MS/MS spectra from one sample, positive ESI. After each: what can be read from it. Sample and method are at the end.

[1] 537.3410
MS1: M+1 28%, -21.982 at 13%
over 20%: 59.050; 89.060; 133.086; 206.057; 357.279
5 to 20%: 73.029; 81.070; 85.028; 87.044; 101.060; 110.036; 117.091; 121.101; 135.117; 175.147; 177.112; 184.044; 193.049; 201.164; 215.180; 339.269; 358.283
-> Best ion formula, uncertain: C30H49O8+. Estimated probability 0.68. Eluted at 726 s. CE 30.
Peak formulas, by exact mass: 59.050 = C3H7O+; 73.029 = C3H5O2+; 81.070 = C6H9+; 85.028 = C4H5O2+; 87.044 = C4H7O2+; 101.060 = C5H9O2+; 110.036 = C6H6O2+•; 117.091 = C6H13O2+; 121.101 = C9H13+; 135.117 = C10H15+; 175.147 = C13H19+; 193.049 = C10H9O4+; 201.164 = C15H21+; 206.057 = C11H10O4+•; 215.180 = C16H23+; 339.269 = C24H35O+; 357.279 = C24H37O2+

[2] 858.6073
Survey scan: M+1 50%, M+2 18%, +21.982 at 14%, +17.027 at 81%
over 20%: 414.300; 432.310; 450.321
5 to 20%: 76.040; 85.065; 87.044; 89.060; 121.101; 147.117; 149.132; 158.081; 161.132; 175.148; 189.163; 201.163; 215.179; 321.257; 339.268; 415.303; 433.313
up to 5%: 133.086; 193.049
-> Best ion formula, uncertain: C50H84NO10+. Another ion of the same compound would help confirm this. Estimated probability 0.53. Eluted at 736 s. CE 30.
Peak formulas, by exact mass: 76.040 = C2H6NO2+; 85.065 = C5H9O+; 87.044 = C4H7O2+; 121.101 = C9H13+; 147.117 = C11H15+; 149.132 = C11H17+; 158.081 = C7H12NO3+; 161.132 = C12H17+; 175.148 = C13H19+; 189.163 = C14H21+; 193.049 = C10H9O4+; 201.163 = C15H21+; 215.179 = C16H23+; 321.257 = C24H33+; 339.268 = C24H35O+; 414.300 = C26H40NO3+; 432.310 = C26H42NO4+; 450.321 = C26H44NO5+

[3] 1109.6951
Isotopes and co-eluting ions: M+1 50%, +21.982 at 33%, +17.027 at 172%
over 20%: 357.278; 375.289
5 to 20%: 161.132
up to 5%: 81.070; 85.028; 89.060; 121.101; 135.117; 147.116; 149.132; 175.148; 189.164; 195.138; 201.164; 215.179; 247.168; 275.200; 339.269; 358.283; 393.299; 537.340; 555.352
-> Tentatively CC(CCC(=O)O)C1CCC2C3CCC4CC(OC5OC(CO)C(O)C(O)C5O)CCC4(C)C3CC(O)C12C or a related isomer (C30H50O9, [2M+H]+). Another ion of the same compound would help confirm this. Estimated probability 0.51. Eluted at 726 s. CE 30.
Peak formulas, by exact mass: 161.132 = C12H17+; 175.148 = C13H19+; 215.179 = C16H23+; 339.269 = C24H35O+; 357.278 = C24H37O2+; 375.289 = C24H39O3+

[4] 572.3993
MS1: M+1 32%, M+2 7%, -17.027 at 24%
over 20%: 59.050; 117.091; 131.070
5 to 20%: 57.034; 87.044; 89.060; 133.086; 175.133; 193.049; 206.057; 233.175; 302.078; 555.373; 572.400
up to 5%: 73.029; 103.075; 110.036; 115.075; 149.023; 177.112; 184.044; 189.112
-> Best ion formula, uncertain: C27H58NO11+. Estimated probability 0.51. Eluted at 741 s. CE 30.
Peak formulas, by exact mass: 57.034 = C3H5O+; 59.050 = C3H7O+; 87.044 = C4H7O2+; 89.060 = C4H9O2+; 103.075 = C5H11O2+; 117.091 = C6H13O2+; 131.070 = C6H11O3+; 149.023 = C8H5O3+; 175.133 = C9H19O3+; 184.044 = C4H10NO7+; 193.049 = C10H9O4+; 233.175 = C12H25O4+; 555.373 = C27H55O11+; 572.400 = C27H58NO11+ precursor

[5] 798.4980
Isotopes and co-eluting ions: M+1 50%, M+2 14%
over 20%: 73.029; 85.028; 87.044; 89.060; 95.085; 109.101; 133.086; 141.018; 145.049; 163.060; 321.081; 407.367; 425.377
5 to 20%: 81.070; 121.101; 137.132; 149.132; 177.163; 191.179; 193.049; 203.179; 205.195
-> Tentatively CC1(C)CCC2(C)C(O)CC3(C)C(=CCC4C5(C)CCC(OC6OC(C(=O)O)C(O)C(O)C6OC6OC(CO)C(O)C(O)C6O)C(C)(C)C5CCC43C)C2C1 or a related isomer (C42H68O13, [M+NH4]+). Estimated probability 0.52. Eluted at 732 s. CE 30.
Possible structures for C42H68O13 [M+NH4]+ (probability): 20% Azukisaponin I, CC1(C)CC(O)C2(C)CCC3(C)C(=CCC4C5(C)CCC(OC6OC(C(=O)O)C(O)C(O)C6OC6OC(CO)C(O)C(O)C6O)C(C)(C)C5CCC43C)C2C1; 5% CC1(C)CCC2(C)C(O)CC3(C)C(=CCC4C5(C)CCC(OC6OC(C(=O)O)C(O)C(O)C6OC6OC(CO)C(O)C(O)C6O)C(C)(C)C5CCC43C)C2C1; 75% something else
Peak formulas, by exact mass: 73.029 = C3H5O2+; 81.070 = C6H9+; 85.028 = C4H5O2+; 87.044 = C4H7O2+; 89.060 = C4H9O2+; 95.085 = C7H11+; 109.101 = C8H13+; 121.101 = C9H13+; 137.132 = C10H17+; 141.018 = C6H5O4+; 145.049 = C6H9O4+; 149.132 = C11H17+; 163.060 = C6H11O5+; 177.163 = C13H21+; 191.179 = C14H23+; 193.049 = C10H9O4+; 203.179 = C15H23+; 205.195 = C15H25+; 321.081 = C12H17O10+; 407.367 = C30H47+; 425.377 = C30H49O+

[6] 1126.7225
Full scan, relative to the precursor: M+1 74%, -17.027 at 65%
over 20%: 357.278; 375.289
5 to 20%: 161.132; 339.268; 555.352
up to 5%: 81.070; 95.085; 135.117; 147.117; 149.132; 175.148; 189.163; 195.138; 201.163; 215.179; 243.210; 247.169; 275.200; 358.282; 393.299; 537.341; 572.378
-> Tentatively CC(CCC(=O)O)C1CCC2C3CCC4CC(OC5OC(CO)C(O)C(O)C5O)CCC4(C)C3CC(O)C12C or a related isomer (C30H50O9, [2M+NH4]+). Another ion of the same compound would help confirm this. Estimated probability 0.51. Eluted at 725 s. CE 30.
Peak formulas, by exact mass: 135.117 = C10H15+; 161.132 = C12H17+; 175.148 = C13H19+; 215.179 = C16H23+; 339.268 = C24H35O+; 357.278 = C24H37O2+; 375.289 = C24H39O3+; 393.299 = C24H41O4+

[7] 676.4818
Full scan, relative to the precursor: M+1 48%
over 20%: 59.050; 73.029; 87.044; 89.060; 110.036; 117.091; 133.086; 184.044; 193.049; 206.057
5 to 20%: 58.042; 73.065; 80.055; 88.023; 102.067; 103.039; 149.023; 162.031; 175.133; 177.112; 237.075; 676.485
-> Best ion formula, uncertain: C32H70NO13+. This spectrum alone may not be enough to confirm it. Estimated probability 0.60. Eluted at 722 s. CE 30.
Peak formulas, by exact mass: 59.050 = C3H7O+; 73.029 = C3H5O2+; 73.065 = C4H9O+; 87.044 = C4H7O2+; 89.060 = C4H9O2+; 103.039 = C4H7O3+; 110.036 = C6H6O2+•; 117.091 = C6H13O2+; 149.023 = C8H5O3+; 162.031 = C9H6O3+•; 175.133 = C9H19O3+; 177.112 = C8H17O4+; 184.044 = C4H10NO7+; 193.049 = C10H9O4+; 206.057 = C11H10O4+•; 237.075 = C12H13O5+; 676.485 = C32H70NO13+ precursor

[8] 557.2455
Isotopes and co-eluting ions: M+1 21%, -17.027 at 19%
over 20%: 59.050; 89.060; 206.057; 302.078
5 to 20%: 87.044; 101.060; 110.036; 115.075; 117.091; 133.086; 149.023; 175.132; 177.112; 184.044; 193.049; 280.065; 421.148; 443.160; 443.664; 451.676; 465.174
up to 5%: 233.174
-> Fragments with one fitting formula: 117.091 C6H13O2+, 115.075 C6H11O2+, 101.060 C5H9O2+, 89.060 C4H9O2+, 87.044 C4H7O2+, 59.050 C3H7O+. Often a marker: 89.060 (polyethylene glycol unit); isomers are possible. Eluted at 748 s. CE 30.

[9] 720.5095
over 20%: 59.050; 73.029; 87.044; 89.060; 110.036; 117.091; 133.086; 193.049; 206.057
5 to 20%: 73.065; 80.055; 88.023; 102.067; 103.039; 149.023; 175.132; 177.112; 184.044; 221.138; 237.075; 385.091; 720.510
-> Fragments with one fitting formula: 117.091 C6H13O2+, 103.039 C4H7O3+, 89.060 C4H9O2+, 87.044 C4H7O2+, 73.065 C4H9O+, 73.029 C3H5O2+, 59.050 C3H7O+. Often a marker: 89.060 (polyethylene glycol unit); isomers are possible. The spectrum may be mixed. Eluted at 724 s. CE 30.

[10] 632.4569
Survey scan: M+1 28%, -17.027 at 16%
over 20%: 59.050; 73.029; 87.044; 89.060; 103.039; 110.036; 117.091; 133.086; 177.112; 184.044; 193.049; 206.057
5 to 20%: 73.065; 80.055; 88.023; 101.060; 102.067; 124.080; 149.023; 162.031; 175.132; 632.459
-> Best ion formula, uncertain: C30H66NO12+. This spectrum alone may not be enough to confirm it. Estimated probability 0.76. Eluted at 721 s. CE 30.
Peak formulas, by exact mass: 59.050 = C3H7O+; 73.029 = C3H5O2+; 73.065 = C4H9O+; 87.044 = C4H7O2+; 89.060 = C4H9O2+; 101.060 = C5H9O2+; 103.039 = C4H7O3+; 110.036 = C6H6O2+•; 117.091 = C6H13O2+; 149.023 = C8H5O3+; 162.031 = C9H6O3+•; 175.132 = C9H19O3+; 177.112 = C8H17O4+; 184.044 = C4H10NO7+; 193.049 = C10H9O4+; 206.057 = C11H10O4+•; 632.459 = C30H66NO12+ precursor

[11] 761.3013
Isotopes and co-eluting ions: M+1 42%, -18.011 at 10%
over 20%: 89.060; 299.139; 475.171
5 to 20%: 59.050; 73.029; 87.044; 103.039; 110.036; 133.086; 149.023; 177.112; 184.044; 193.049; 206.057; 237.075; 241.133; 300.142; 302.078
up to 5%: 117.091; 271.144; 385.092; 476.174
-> C39H45N4O12+; most likely C39H44N4O12 as [M+H]+. No structure assigned. Estimated probability 0.74. Eluted at 744 s. CE 30.
Possible structures for C39H44N4O12 [M+H]+ (probability): 22% Bilirubin glucuronide, C=CC1=C(C)C(=Cc2[nH]c(Cc3[nH]c(C=C4NC(=O)C(C)=C4C=C)c(C)c3CCC(=O)O)c(CCC(=O)OC3OC(C(=O)O)C(O)C(O)C3O)c2C)NC1=O; 13% mono(glucosyluronic acid)bilirubin, C=CC1=C(C)C(=Cc2[nH]c(Cc3[nH]c(C=C4NC(=O)C(C)=C4C=C)c(C)c3CCC(=O)OC3OC(C(=O)O)C(O)C(O)C3O)c(CCC(=O)O)c2C)NC1=O; 6% C=CC1=C(C)C(=Cc2[nH]c(Cc3[nH]c(C=C4NC(=O)C(C)=C4C=C)c(C)c3CCC(=O)O)c(CCC(=O)OC3C(O)OC(C(=O)O)C(O)C3O)c2C)NC1=O; 6% C=CC1=C(C)C(=CC2=NC(Cc3[nH]c(C=C4NC(=O)C(C)=C4C=C)c(C)c3CCC(=O)OC3OC(C(=O)O)C(O)C(O)C3O)C(CCC(=O)O)=C2C)NC1=O; 4% C=CC1=C(C)C(=Cc2[nH]c(Cc3[nH]c(C=C4NC(=O)C(C)=C4C=C)c(C)c3CCC(=O)OC3C(O)C(O)OC(C(=O)O)C3O)c(CCC(=O)O)c2C)NC1=O; 49% something else
Peak formulas, by exact mass: 59.050 = C3H7O+; 73.029 = C3H5O2+; 87.044 = C4H7O2+; 89.060 = C4H9O2+; 103.039 = C4H7O3+; 117.091 = C6H13O2+; 149.023 = C8H5O3+; 177.112 = C8H17O4+; 193.049 = C10H9O4+; 206.057 = C11H10O4+•; 237.075 = C12H13O5+; 241.133 = C15H17N2O+; 299.139 = C17H19N2O3+; 475.171 = C23H27N2O9+

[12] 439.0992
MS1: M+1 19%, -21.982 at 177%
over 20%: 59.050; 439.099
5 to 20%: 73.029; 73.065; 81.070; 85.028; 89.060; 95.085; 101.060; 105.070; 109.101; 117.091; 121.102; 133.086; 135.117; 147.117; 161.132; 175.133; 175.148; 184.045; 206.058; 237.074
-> Best ion formula, uncertain: C21H20NaO9+. Estimated probability 0.58. Eluted at 742 s. CE 30.
Peak formulas, by exact mass: 59.050 = C3H7O+; 73.029 = C3H5O2+; 73.065 = C4H9O+; 81.070 = C6H9+; 85.028 = C4H5O2+; 89.060 = C4H9O2+; 95.085 = C7H11+; 101.060 = C5H9O2+; 105.070 = C8H9+; 109.101 = C8H13+; 117.091 = C6H13O2+; 121.102 = C9H13+; 135.117 = C10H15+; 147.117 = C11H15+; 206.058 = C11H10O4+•; 237.074 = C10H14NaO5+; 439.099 = C21H20NaO9+ precursor

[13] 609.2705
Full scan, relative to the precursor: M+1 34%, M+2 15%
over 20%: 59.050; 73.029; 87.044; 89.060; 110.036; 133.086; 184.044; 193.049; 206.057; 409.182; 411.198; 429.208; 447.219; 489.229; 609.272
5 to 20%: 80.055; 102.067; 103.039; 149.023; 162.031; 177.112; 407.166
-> Precursor loses C6H10O5 to 447.219, C6H12O6 to 429.208. Fragments with one fitting formula: 103.039 C4H7O3+, 89.060 C4H9O2+, 87.044 C4H7O2+, 73.029 C3H5O2+, 59.050 C3H7O+. Often a marker: 89.060 (polyethylene glycol unit); isomers are possible. Eluted at 726 s. CE 30.

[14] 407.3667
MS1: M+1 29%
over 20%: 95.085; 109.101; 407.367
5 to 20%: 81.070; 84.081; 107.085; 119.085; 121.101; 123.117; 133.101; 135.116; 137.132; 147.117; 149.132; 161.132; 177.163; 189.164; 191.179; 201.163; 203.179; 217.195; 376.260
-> Fragments with one fitting formula: 161.132 C12H17+, 149.132 C11H17+, 147.117 C11H15+, 137.132 C10H17+, 135.116 C10H15+, 123.117 C9H15+, 121.101 C9H13+, 119.085 C9H11+, 109.101 C8H13+, 107.085 C8H11+, 95.085 C7H11+, 84.081 C5H10N+, 81.070 C6H9+. Often a marker: 84.081 (lysine or pipecolate immonium); isomers are possible. Eluted at 757 s. CE 30.

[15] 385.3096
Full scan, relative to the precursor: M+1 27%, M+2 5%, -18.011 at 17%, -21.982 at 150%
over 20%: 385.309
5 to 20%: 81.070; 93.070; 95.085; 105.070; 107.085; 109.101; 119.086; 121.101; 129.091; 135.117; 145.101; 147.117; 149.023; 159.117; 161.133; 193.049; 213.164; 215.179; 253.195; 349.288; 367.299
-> The ion is C26H41O2+. Estimated probability 1.00. Eluted at 727 s. CE 30.
Peak formulas, by exact mass: 81.070 = C6H9+; 93.070 = C7H9+; 95.085 = C7H11+; 105.070 = C8H9+; 107.085 = C8H11+; 109.101 = C8H13+; 119.086 = C9H11+; 121.101 = C9H13+; 129.091 = C7H13O2+; 135.117 = C10H15+; 145.101 = C11H13+; 147.117 = C11H15+; 159.117 = C12H15+; 161.133 = C12H17+; 213.164 = C16H21+; 215.179 = C16H23+; 253.195 = C19H25+; 349.288 = C26H37+; 367.299 = C26H39O+; 385.309 = C26H41O2+ precursor

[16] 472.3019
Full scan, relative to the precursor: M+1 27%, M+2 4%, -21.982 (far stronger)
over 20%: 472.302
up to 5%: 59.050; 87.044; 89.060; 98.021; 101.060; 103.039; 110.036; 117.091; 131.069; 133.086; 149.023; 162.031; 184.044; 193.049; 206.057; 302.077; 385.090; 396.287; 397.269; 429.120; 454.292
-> Best ion formula, uncertain: C26H43NNaO5+. This spectrum alone may not be enough to confirm it. Estimated probability 0.63. Eluted at 737 s. CE 30.
Possible structures for C26H43NO5 [M+Na]+ (probability): 28% glycodeoxycholic acid, CC(CCC(=O)NCC(=O)O)C1CCC2C3CCC4CC(O)CCC4(C)C3CC(O)C12C; 3% CC(CCC(=O)NCC(=O)O)C1CCC2C3C(O)CC4CCCCC4(C)C3CC(O)C12C (in silico); 69% something else
Peak formulas, by exact mass: 59.050 = C3H7O+; 87.044 = C4H7O2+; 98.021 = C2H5NNaO2+; 101.060 = C5H9O2+; 103.039 = C4H7O3+; 110.036 = C6H6O2+•; 117.091 = C6H13O2+; 131.069 = C6H11O3+; 149.023 = C8H5O3+; 193.049 = C10H9O4+; 454.292 = C26H41NNaO4+; 472.302 = C26H43NNaO5+ precursor

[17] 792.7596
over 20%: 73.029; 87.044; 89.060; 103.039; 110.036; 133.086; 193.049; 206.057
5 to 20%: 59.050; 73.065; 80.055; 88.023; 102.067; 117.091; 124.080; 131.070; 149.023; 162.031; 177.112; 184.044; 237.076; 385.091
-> Fragments with one fitting formula: 117.091 C6H13O2+, 103.039 C4H7O3+, 89.060 C4H9O2+, 87.044 C4H7O2+, 73.065 C4H9O+, 73.029 C3H5O2+, 59.050 C3H7O+. Often a marker: 89.060 (polyethylene glycol unit); isomers are possible. Eluted at 721 s. CE 30.

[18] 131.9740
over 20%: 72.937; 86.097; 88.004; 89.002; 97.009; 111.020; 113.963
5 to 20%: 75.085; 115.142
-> Precursor loses H2O to 113.963. The spectrum may be mixed. Eluted at 730 s. CE 30.

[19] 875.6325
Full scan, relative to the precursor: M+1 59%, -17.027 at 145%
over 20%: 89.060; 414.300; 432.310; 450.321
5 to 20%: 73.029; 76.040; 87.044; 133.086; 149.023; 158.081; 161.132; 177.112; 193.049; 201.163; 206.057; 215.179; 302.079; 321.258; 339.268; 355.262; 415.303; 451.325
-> Best ion formula, uncertain: C50H87N2O10+. Another ion of the same compound would help confirm this. Estimated probability 0.72. Eluted at 737 s. CE 30.
Peak formulas, by exact mass: 73.029 = C3H5O2+; 76.040 = C2H6NO2+; 87.044 = C4H7O2+; 149.023 = C8H5O3+; 158.081 = C7H12NO3+; 161.132 = C12H17+; 193.049 = C10H9O4+; 201.163 = C15H21+; 215.179 = C16H23+; 321.258 = C24H33+; 339.268 = C24H35O+; 355.262 = C24H35O2+; 414.300 = C26H40NO3+; 432.310 = C26H42NO4+; 450.321 = C26H44NO5+

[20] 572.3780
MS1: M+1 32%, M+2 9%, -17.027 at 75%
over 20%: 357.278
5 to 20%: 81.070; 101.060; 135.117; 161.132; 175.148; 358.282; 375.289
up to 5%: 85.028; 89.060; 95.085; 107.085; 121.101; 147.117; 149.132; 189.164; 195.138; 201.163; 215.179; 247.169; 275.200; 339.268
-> The ion is C30H54NO9+. Some main peaks are unassigned, so the spectrum may be mixed. Eluted at 724 s. CE 30.

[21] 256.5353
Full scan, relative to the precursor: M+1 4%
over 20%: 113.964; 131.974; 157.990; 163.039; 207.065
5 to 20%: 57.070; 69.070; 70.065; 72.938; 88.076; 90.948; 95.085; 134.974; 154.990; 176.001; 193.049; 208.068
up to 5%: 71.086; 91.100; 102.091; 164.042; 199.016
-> Not annotated. Eluted at 741 s. CE 30.

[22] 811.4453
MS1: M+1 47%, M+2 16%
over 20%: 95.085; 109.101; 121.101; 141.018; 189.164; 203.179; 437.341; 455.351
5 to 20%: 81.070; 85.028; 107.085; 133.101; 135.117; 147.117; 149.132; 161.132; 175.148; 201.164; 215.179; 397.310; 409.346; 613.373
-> [M+H]+ of C42H66O15; probably Spinasaponin B, CC1(C)CCC2(C(=O)O)CCC3(C)C(=CCC4C5(C)CCC(OC6OC(C(=O)O)C(O)C(OC7OC(CO)C(O)C(O)C7O)C6O)C(C)(CO)C5CCC43C)C2C1 or a near isomer. Estimated probability 0.90. Eluted at 745 s. CE 30.
Peak formulas, by exact mass: 81.070 = C6H9+; 85.028 = C4H5O2+; 95.085 = C7H11+; 107.085 = C8H11+; 109.101 = C8H13+; 121.101 = C9H13+; 135.117 = C10H15+; 141.018 = C6H5O4+; 147.117 = C11H15+; 149.132 = C11H17+; 161.132 = C12H17+; 175.148 = C13H19+; 189.164 = C14H21+; 201.164 = C15H21+; 203.179 = C15H23+; 215.179 = C16H23+; 397.310 = C27H41O2+; 409.346 = C29H45O+; 437.341 = C30H45O2+; 455.351 = C30H47O3+; 613.373 = C36H53O8+

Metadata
MS platform: Thermo Scientific Q Exactive Plus
